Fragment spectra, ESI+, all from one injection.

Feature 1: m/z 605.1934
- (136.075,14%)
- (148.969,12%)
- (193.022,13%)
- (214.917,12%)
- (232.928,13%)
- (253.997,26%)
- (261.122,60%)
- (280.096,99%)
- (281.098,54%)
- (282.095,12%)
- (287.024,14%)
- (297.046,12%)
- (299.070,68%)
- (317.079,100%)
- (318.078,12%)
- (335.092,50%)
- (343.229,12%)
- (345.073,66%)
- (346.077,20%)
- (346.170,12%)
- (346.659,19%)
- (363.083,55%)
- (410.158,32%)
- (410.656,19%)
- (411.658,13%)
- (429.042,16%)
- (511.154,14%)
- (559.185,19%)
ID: Neutral losses: CH2O2 to 559.185. Formula candidates: C35H29N2O8+ (score 0.11, explains 89%). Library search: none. Elutes at 2.0 min.

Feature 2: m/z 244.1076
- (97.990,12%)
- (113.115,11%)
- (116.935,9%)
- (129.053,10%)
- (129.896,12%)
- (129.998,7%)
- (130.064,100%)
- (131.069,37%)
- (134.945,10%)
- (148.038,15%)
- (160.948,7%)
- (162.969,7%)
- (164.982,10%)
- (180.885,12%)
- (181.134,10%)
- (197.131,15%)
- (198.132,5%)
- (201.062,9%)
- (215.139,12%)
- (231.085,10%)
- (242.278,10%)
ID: Tentative composition C13H14N3O2+. This scan alone may not settle the call. Confidence 0.73. Elutes at 2.3 min.
Fragment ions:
130.064 C9H8N+
148.038 C8H6NO2+ loss of C5H8N2

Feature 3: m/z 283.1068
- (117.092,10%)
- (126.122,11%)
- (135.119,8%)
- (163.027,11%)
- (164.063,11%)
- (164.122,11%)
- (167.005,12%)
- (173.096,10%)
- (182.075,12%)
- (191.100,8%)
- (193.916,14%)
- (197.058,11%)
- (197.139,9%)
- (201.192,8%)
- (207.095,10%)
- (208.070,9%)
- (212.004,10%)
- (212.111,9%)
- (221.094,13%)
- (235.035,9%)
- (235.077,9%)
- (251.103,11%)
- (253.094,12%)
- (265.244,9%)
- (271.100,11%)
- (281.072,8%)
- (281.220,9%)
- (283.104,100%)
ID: Ion formula C14H16N2NaO3+; adduct and structure open. This ion alone may not settle the call. Elutes at 1.9 min.

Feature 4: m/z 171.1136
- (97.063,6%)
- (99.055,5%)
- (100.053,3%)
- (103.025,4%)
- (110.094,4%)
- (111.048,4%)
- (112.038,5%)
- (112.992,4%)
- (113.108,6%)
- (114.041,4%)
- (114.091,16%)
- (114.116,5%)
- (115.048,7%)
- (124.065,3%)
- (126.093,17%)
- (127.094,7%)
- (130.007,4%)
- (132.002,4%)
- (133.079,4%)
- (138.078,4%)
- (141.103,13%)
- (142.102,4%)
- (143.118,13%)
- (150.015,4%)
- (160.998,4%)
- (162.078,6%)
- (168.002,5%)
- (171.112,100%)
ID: Tentative composition C8H15N2O2+. Elutes at 1.4 min.

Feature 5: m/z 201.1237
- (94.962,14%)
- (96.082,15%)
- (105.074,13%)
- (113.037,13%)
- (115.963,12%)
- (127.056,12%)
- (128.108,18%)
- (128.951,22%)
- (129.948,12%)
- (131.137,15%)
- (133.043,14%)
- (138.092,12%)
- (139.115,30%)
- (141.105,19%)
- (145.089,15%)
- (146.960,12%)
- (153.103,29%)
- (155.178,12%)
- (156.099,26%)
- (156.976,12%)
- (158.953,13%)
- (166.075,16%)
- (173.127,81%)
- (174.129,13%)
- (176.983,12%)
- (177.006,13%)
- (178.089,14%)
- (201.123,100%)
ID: Tentative composition C9H17N2O3+. Some main peaks are unassigned, so the spectrum may be mixed. Elutes at 0.8 min.

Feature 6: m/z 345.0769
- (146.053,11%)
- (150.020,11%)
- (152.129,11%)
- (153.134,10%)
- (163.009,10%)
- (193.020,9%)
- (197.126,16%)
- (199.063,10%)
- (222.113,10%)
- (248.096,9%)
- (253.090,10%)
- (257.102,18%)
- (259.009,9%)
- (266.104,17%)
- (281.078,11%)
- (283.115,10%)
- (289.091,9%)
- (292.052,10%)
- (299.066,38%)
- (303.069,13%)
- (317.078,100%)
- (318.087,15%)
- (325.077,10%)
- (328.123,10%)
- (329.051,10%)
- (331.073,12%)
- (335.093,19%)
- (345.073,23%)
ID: Neutral losses: CO to 317.078. Formula candidates: C13H17N2O7S+ (score 0.11, explains 69%). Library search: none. Elutes at 2.0 min.

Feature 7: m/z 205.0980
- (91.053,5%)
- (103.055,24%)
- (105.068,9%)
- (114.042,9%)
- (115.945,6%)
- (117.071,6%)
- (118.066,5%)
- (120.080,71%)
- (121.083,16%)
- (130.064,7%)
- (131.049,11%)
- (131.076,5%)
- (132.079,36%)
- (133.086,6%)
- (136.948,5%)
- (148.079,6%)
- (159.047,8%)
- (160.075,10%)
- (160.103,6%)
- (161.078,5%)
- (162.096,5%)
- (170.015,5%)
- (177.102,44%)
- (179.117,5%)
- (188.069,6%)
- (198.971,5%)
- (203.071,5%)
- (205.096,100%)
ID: Likely formula C11H12N2O2 ([M+H]+, ion C11H13N2O2+). Confidence 0.88. Elutes at 1.7 min.
Fragment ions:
91.053 C7H7+
103.055 C8H7+
117.071 C9H9+ loss of C2H4N2O2
118.066 C8H8N+ loss of C3H5NO2
120.080 C8H10N+ loss of C3H3NO2
130.064 C9H8N+ loss of C2H5NO2
131.049 C9H7O+ loss of C2H6N2O
132.079 C9H10N+ loss of C2H3NO2
160.075 C10H10NO+ loss of CH3NO
177.102 C10H13N2O+ loss of CO
188.069 C11H10NO2+ loss of NH3
205.096 C11H13N2O2+ (precursor)

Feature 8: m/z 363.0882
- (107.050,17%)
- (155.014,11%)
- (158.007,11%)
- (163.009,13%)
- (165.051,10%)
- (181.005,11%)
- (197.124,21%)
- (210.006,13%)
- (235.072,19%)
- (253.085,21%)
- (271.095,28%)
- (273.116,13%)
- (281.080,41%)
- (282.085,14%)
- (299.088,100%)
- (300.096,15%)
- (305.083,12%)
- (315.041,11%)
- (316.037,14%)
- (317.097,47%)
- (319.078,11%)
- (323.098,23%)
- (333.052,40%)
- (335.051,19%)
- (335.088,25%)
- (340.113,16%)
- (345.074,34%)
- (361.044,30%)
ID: Tentative composition C21H15O6+. This scan alone may not settle the call. Some main peaks are unassigned, so the spectrum may be mixed. Elutes at 2.0 min.

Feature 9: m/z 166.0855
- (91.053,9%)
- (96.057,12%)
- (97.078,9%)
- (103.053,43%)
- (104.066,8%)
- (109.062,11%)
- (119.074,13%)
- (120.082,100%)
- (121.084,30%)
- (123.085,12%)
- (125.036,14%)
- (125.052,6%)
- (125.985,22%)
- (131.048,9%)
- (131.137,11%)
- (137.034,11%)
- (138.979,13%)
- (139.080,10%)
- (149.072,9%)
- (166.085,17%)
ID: Tentative composition C9H12NO2+. Confidence 0.79. Elutes at 0.7 min.
Fragment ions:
91.053 C7H7+ loss of C2H5NO2
103.053 C8H7+ loss of CH5NO2
120.082 C8H10N+ loss of CH2O2
131.048 C9H7O+ loss of H2O + NH3
166.085 C9H12NO2+ (precursor)

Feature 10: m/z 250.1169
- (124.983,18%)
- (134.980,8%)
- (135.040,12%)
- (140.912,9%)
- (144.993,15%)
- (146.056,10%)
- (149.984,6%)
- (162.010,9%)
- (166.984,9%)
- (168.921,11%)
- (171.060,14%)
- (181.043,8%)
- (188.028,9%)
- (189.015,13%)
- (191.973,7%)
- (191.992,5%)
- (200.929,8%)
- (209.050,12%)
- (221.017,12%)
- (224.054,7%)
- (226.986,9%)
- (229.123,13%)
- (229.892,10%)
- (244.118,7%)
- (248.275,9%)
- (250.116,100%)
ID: Tentative composition C10H17N3NaO3+. This ion alone may not settle the call. Elutes at 0.9 min.

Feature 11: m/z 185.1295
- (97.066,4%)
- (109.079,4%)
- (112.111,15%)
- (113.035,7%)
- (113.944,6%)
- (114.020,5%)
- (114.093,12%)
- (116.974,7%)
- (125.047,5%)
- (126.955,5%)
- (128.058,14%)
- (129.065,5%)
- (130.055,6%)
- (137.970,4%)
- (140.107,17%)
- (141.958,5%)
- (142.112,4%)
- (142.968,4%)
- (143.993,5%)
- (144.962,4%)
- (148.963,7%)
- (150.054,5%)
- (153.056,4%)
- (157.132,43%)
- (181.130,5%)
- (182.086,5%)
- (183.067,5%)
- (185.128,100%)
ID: Tentative composition C9H17N2O2+. Class: Carboxylic acids and derivatives. Confidence 0.59. Elutes at 2.4 min.
Structure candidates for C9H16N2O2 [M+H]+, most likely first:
3-methyl-6-(2-methylpropyl)piperazine-2,5-dione, CC(C)CC1NC(=O)C(C)NC1=O (9%)
3-[(2S)-Butan-2-yl]-6-methylpiperazine-2,5-dione, CCC(C)C1NC(=O)C(C)NC1=O (6%)
not listed (85%)
Fragment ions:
97.066 C6H9O+ loss of C3H8N2O
112.111 C7H14N+ loss of C2H3NO2
113.035 C4H5N2O2+ loss of C5H12
129.065 C5H9N2O2+ loss of C4H8
140.107 C8H14NO+ loss of CH3NO
157.132 C8H17N2O+ loss of CO
185.128 C9H17N2O2+ (precursor)

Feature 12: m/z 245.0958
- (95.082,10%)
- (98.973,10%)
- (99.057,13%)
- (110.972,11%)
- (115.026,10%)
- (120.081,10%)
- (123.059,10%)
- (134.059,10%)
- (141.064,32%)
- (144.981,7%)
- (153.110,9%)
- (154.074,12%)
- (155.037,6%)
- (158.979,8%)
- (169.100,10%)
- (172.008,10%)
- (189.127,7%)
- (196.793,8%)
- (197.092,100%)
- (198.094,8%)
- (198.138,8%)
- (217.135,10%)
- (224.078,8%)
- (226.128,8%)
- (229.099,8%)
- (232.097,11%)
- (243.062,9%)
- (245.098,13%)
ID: Likely formula C10H16N2O3S ([M+H]+, ion C10H17N2O3S+). This scan alone may not settle the call. Confidence 0.81. Elutes at 1.3 min.
Structure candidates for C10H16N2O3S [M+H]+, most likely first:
CSCCC1NC(=O)C2CC(O)CN2C1=O (48%)
not listed (52%)
Fragment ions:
99.057 C4H7N2O+
120.081 C8H10N+
123.059 C3H11N2OS+
134.059 C8H8NO+
141.064 C6H9N2O2+
197.092 C9H13N2O3+ loss of CH4S
245.098 C10H17N2O3S+ (precursor)

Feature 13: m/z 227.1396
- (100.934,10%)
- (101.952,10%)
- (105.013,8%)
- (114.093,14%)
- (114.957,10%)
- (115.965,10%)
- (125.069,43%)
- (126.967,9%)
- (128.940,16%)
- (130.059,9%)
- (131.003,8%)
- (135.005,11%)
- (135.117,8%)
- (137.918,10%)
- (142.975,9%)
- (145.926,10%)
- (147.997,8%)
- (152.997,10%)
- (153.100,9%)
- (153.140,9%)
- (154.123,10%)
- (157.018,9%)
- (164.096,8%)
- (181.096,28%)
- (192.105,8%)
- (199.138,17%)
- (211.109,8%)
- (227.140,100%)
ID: Ion formula C11H19N2O3+; adduct and structure open. This scan alone may not settle the call. Elutes at 2.3 min.

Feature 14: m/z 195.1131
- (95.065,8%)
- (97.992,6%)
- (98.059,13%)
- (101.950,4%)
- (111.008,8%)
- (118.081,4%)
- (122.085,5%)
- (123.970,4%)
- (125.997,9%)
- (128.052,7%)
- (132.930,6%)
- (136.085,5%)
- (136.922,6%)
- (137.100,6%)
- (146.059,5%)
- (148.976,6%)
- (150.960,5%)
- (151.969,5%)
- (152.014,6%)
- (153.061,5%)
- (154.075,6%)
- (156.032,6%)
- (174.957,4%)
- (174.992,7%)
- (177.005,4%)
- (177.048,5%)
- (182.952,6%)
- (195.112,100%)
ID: Tentative composition C10H15N2O2+. This scan alone may not settle the call. Elutes at 1.0 min.

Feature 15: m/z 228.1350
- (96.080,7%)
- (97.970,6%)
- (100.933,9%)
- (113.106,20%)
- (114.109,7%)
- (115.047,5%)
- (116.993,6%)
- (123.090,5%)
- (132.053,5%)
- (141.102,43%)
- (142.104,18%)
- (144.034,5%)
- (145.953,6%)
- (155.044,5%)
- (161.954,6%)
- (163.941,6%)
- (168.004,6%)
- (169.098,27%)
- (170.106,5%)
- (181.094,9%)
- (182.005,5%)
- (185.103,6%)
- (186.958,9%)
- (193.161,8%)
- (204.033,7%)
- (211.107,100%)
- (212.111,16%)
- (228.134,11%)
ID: Tentative composition C10H18N3O3+. Confidence 0.60. Elutes at 0.9 min.
Structure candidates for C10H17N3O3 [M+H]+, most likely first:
CC(C)CC1NC(=O)C(CC(N)=O)NC1=O (14%)
Cordycedipeptide A, CCC(C)C1NC(=O)C(CC(N)=O)NC1=O (8%)
NC(CO)C(=O)N1CCCCC12CNC2=O (4%)
not listed (74%)
Fragment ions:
96.080 C6H10N+
113.106 C6H13N2+
123.090 C7H11N2+
141.102 C7H13N2O+ loss of C3H5NO2
155.044 C6H7N2O3+ loss of C4H11N
169.098 C8H13N2O2+ loss of C2H5NO
211.107 C10H15N2O3+ loss of NH3
228.134 C10H18N3O3+ (precursor)

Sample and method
Sample origin: Actinomyces sp. XH001
MS platform: maXis
This injection: material: biofilm extract
Dataset: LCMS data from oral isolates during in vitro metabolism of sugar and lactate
